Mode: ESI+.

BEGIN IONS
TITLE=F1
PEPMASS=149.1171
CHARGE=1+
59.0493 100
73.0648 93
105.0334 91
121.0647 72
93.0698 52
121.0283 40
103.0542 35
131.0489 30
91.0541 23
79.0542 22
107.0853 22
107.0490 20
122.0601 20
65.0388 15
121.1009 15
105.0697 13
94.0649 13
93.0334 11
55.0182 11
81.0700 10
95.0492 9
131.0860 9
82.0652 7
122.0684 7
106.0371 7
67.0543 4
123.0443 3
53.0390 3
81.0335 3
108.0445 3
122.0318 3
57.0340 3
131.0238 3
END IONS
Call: Ion C7H17O3+, likely [M+H]+ of C7H16O3; structure open. Eluted at 86 s.

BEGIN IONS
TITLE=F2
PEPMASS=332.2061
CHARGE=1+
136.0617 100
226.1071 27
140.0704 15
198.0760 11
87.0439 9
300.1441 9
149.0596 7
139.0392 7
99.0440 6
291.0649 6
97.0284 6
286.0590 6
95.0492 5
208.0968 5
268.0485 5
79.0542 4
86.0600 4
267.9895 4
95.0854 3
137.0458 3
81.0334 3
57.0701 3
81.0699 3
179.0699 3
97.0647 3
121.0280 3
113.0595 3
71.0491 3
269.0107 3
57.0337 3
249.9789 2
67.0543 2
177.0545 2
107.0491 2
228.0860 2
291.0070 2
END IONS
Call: Ion formula C16H30NO6+; adduct and structure open. A better scan would help confirm this. Eluted at 87 s.

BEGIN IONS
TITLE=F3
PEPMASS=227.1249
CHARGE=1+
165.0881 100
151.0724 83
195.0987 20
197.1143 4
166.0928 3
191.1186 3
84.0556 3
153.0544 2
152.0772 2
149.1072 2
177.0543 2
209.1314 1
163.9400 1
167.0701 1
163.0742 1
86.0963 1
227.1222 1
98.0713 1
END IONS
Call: Tentative formulas, best first: C10H20NaO4+, score 0.08. Precursor loses CH4O to 195.0987. Eluted at 87 s.

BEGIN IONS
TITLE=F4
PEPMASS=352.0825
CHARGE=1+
299.0344 100 C13H13Cl2N2O2+ loss of 2 H2O + NH3
287.0345 90 C12H13Cl2N2O2+ loss of CH7NO2
257.0239 18 C11H11Cl2N2O+ loss of C2H9NO3
317.0442 14 C13H15Cl2N2O3+ loss of H2O + NH3
136.0616 11
288.0377 8
190.0860 7 C11H12NO2+
220.0825 7
300.0376 7
245.0249 7 C10H11Cl2N2O+
320.0551 5 C12H16Cl2N3O3+ loss of CH4O
158.0243 5
130.0649 5 C9H8N+
178.0416 4 C10H9ClN+
269.0254 4
118.0650 4
139.0732 4
258.0066 4
151.0725 3
148.0755 2
81.0697 2
70.0651 2
67.0543 2
233.0464 2
95.0487 2
281.0233 2
95.0854 2
172.0748 2
97.0284 1
335.0561 1
220.0514 1
226.9828 1
192.1020 1
223.0932 1
69.0694 1
139.0392 1
END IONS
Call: Tentatively CC(=O)Nc1ccc(C(O)C(CO)NC(=O)C(Cl)Cl)cc1 (C13H16Cl2N2O4, [M+NH4]+). Likely class: Benzene and substituted derivatives. (p = 0.66). Eluted at 88 s.
Candidates for C13H16Cl2N2O4 [M+NH4]+, with the chance of each: CC(=O)Nc1ccc(C(O)C(CO)NC(=O)C(Cl)Cl)cc1 (0.66) | CC(=O)Nc1cccc(C(O)C(CO)NC(=O)C(Cl)Cl)c1 (in silico) (0.03) | something else (0.31)

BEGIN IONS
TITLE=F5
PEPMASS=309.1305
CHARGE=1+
309.1303 100 C14H22NaO6+ precursor
286.0857 5
212.9715 3
265.1080 3
245.0471 3
81.0698 2 C6H9+
230.9809 2
226.9506 2
136.0616 2
123.0438 2 C7H7O2+
193.1221 2 C12H17O2+
69.0699 2 C5H9+
207.0647 2 C11H11O4+
67.0543 2 C5H7+
135.0801 2 C9H11O+
278.9920 1
291.1952 1
121.0280 1 C7H5O2+
93.0698 1 C7H9+
95.0853 1 C7H11+
97.1009 1 C7H13+
79.0539 1 C6H7+
240.9995 1
117.0697 1 C9H9+
107.0851 1 C8H11+
109.1009 1 C8H13+
161.0202 1 C7H6NaO3+
107.0490 1 C7H7O+
219.0654 1
105.0699 1 C8H9+
242.0961 1
99.0438 1 C5H7O2+
99.0803 1 C6H11O+
123.0801 1 C8H11O+
121.1008 1
91.0540 1 C7H7+
END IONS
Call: Ion C14H22NaO6+, likely [M+Na]+ of C14H22O6; structure open. A better scan would help confirm this. (p = 0.71). Eluted at 88 s.

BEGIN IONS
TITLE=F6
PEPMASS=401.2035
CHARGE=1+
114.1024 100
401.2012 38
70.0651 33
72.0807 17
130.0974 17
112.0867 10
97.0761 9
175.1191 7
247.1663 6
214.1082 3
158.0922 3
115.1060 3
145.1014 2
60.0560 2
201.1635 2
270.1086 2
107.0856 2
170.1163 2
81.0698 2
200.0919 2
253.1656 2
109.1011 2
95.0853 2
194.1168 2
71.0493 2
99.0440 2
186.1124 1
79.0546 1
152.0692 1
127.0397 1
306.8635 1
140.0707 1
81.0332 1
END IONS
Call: Small ions: 130.0974 C5H12N3O+, 114.1024 C5H12N3+, 112.0867 C5H10N3+, 97.0761 C5H9N2+, 72.0807 C4H10N+, 70.0651 C4H8N+. Commonly read as 70.0651 (proline immonium), though other structures fit. Eluted at 90 s.

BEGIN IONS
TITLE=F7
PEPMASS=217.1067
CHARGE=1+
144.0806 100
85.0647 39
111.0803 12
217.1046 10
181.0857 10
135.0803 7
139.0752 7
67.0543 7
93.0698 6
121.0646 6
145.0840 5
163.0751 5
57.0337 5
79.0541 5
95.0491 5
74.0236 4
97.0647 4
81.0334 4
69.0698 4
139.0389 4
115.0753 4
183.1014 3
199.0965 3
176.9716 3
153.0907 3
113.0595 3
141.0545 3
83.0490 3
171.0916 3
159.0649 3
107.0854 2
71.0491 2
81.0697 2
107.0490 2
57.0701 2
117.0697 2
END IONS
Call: Ion C10H17O5+, likely [M+H]+ of C10H16O5; structure open. Some main peaks are unassigned, so the spectrum may be mixed. Eluted at 94 s.

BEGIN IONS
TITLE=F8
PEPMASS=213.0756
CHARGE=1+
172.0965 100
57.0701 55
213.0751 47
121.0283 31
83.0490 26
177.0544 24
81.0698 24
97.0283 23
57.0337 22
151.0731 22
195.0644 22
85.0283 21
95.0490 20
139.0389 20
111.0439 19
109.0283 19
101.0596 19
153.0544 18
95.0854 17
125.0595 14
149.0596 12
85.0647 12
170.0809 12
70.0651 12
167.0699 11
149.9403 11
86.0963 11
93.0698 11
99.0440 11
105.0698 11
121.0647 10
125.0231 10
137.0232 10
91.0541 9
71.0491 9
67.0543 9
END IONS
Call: Precursor loses H2O to 195.0644, 2 H2O to 177.0544, C2H4O2 to 153.0544, CH2O2 + H2O to 149.0596. Small ions: 153.0544 C8H9O3+, 139.0389 C7H7O3+, 125.0595 C7H9O2+, 125.0231 C6H5O3+, 121.0647 C8H9O+, 111.0439 C6H7O2+, 109.0283 C6H5O2+, 105.0698 C8H9+, 101.0596 C5H9O2+, 99.0440 C5H7O2+, 97.0283 C5H5O2+, 95.0854 C7H11+, 95.0490 C6H7O+, 93.0698 C7H9+, 91.0541 C7H7+, 85.0647 C5H9O+, 85.0283 C4H5O2+, 83.0490 C5H7O+, 81.0698 C6H9+, 71.0491 C4H7O+, 70.0651 C4H8N+, 67.0543 C5H7+, 57.0701 C4H9+, 57.0337 C3H5O+. Eluted at 96 s.

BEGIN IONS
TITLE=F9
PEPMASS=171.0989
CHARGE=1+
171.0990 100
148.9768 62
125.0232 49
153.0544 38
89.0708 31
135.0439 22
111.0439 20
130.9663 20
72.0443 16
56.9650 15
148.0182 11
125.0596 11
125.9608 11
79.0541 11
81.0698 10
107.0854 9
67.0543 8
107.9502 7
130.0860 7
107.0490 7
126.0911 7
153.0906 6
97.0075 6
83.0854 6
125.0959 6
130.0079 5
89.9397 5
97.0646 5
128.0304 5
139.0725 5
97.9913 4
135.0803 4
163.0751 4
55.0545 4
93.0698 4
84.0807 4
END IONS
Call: Small ions: 130.0860 C6H12NO2+, 126.0911 C7H12NO+, 125.0596 C7H9O2+, 111.0439 C6H7O2+, 97.0646 C6H9O+. Eluted at 96 s.

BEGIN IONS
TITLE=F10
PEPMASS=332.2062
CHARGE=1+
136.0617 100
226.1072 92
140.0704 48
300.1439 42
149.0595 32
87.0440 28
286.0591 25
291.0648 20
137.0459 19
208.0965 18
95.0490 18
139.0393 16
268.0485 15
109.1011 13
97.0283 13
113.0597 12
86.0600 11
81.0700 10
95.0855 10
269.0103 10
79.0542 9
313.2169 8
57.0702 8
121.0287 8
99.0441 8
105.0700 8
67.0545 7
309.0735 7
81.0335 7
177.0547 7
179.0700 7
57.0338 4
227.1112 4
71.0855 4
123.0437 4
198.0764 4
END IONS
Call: Ion formula probably C16H30NO6+. A better scan would help confirm this. Eluted at 97 s.

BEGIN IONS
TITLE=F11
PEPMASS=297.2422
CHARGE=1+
252.0685 100
206.0632 46
81.0698 46 C6H9+
95.0854 43 C7H11+
279.2315 40 C18H31O2+ loss of H2O
71.0855 34 C5H11+
99.0803 31 C6H11O+
205.0805 27
109.1011 27 C8H13+
69.0699 27 C5H9+
83.0855 23 C6H11+
237.1067 22
67.0542 20 C5H7+
121.1012 20
93.0697 19 C7H9+
107.0855 18 C8H11+
97.1012 17 C7H13+
135.1167 16 C10H15+
261.2211 15 C18H29O+ loss of 2 H2O
147.1167 15 C11H15+
256.2621 14
57.0701 14 C4H9+
125.0957 13 C8H13O+
233.0098 12
153.1272 11 C10H17O+
149.1320 11 C11H17+
215.0361 11
232.9278 11
55.0546 10 C4H7+
123.1163 10 C9H15+
79.0542 9 C6H7+
130.0650 9
250.9382 9
183.1377 9 C11H19O2+
173.0546 8
235.0911 8
END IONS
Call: Ion formula C18H33O3+; adduct and structure open. (p = 0.98). Eluted at 98 s.

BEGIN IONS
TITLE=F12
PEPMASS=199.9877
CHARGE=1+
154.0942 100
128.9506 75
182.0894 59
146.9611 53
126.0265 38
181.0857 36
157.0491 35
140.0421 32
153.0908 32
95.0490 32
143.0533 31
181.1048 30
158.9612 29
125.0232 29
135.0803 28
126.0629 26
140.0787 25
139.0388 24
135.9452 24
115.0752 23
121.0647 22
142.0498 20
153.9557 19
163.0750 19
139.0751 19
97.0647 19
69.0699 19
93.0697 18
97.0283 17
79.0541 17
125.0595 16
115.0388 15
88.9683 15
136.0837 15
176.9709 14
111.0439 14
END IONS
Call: Probably not a sample metabolite as such: iron adduct ion, FeC5H8N2O3+. A better scan would help confirm this. (p = 0.93). Eluted at 98 s.

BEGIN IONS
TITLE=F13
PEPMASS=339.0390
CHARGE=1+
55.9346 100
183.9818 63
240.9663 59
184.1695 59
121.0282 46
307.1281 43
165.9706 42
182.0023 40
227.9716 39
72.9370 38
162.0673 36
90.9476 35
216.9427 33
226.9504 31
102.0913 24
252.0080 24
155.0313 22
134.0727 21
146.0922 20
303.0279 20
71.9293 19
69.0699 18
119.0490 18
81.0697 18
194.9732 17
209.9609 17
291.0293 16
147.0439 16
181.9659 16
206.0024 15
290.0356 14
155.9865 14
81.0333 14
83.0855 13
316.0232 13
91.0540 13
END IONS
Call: Probably not a sample metabolite as such: iron adduct ion, FeC13H17NO6+. (p = 0.80). Eluted at 99 s.

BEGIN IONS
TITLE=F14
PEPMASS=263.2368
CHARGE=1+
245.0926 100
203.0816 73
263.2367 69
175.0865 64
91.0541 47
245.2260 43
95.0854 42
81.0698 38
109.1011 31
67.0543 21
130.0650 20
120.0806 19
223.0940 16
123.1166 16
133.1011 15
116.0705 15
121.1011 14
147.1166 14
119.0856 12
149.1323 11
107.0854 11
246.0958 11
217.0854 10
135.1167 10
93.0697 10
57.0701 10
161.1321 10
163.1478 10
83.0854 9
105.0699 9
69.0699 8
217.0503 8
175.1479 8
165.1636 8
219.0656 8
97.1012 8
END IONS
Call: Precursor loses H2O to 245.2260. Small ions: 165.1636 C12H21+, 163.1478 C12H19+, 161.1321 C12H17+, 149.1323 C11H17+, 147.1166 C11H15+, 135.1167 C10H15+, 133.1011 C10H13+, 123.1166 C9H15+, 119.0856 C9H11+, 109.1011 C8H13+, 107.0854 C8H11+, 105.0699 C8H9+, 97.1012 C7H13+, 95.0854 C7H11+, 93.0697 C7H9+, 91.0541 C7H7+, 83.0854 C6H11+, 81.0698 C6H9+, 69.0699 C5H9+, 67.0543 C5H7+, 57.0701 C4H9+. Commonly read as 91.0541 (benzyl or tropylium), though other structures fit. Eluted at 100 s.

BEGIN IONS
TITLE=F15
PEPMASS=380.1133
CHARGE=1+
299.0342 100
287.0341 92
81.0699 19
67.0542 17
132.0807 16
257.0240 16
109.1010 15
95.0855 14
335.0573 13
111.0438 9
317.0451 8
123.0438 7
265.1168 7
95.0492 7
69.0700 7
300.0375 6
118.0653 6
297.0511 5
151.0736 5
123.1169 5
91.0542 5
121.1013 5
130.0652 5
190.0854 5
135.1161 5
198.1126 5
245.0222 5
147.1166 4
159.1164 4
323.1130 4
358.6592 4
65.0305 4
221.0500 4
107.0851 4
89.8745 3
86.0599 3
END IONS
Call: Small ions: 132.0807 C9H10N+, 123.1169 C9H15+, 123.0438 C7H7O2+, 118.0653 C8H8N+, 111.0438 C6H7O2+, 109.1010 C8H13+, 95.0855 C7H11+, 95.0492 C6H7O+, 91.0542 C7H7+, 81.0699 C6H9+, 69.0700 C5H9+, 67.0542 C5H7+. Eluted at 100 s.

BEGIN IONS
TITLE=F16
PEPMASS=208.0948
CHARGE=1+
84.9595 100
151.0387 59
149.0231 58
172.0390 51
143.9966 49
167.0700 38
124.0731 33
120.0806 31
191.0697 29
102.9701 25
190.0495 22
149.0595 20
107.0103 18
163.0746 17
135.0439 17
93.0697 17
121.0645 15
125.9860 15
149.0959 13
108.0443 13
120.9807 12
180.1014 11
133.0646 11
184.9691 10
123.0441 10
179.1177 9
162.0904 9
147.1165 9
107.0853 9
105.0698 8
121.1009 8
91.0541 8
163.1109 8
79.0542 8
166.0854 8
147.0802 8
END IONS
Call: Ion formula probably C9H15NNaO3+. Another ion of the same compound would help confirm this. Eluted at 101 s.

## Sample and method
Species: Alternaria
Acquired on: Q Exactive
Sample: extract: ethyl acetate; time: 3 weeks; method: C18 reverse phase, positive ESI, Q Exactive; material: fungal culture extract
Title: Chemical and Genetic Fungal Diversity
